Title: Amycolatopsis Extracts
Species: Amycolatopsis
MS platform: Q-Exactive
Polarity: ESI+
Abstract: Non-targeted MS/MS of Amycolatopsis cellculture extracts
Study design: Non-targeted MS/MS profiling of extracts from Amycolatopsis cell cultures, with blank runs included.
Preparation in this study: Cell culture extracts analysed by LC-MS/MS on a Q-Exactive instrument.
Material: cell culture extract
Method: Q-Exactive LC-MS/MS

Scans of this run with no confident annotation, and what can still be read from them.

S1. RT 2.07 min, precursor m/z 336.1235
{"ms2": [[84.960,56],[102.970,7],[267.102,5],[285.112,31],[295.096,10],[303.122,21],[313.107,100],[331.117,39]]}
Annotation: Probably not a sample metabolite as such: calcium adduct ion, CaC14H22N3O4+.

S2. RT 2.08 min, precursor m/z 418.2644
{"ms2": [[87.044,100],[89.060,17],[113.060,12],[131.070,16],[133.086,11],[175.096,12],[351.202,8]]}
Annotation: [M+NH4]+ of C17H36O10; a weak lead is COC(O)COCCOCCOCCOCCOCCOCCOCCO or something close to it.
Assigned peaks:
  87.044: C4H7O2+
  89.060: C4H9O2+
  113.060: C6H9O2+
  131.070: C6H11O3+
  133.086: C6H13O3+
  175.096: C8H15O4+
  351.202: C16H31O8+
Candidates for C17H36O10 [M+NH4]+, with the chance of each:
  0.17 COC(O)COCCOCCOCCOCCOCCOCCOCCO
  0.83 other

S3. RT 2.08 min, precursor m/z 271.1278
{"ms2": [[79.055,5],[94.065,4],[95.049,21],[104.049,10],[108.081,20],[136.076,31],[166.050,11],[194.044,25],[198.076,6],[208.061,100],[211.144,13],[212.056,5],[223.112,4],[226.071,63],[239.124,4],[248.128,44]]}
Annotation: Losses from the precursor: C2H7N to 226.071. Small ions: 108.081 C7H10N+, 104.049 C7H6N+.
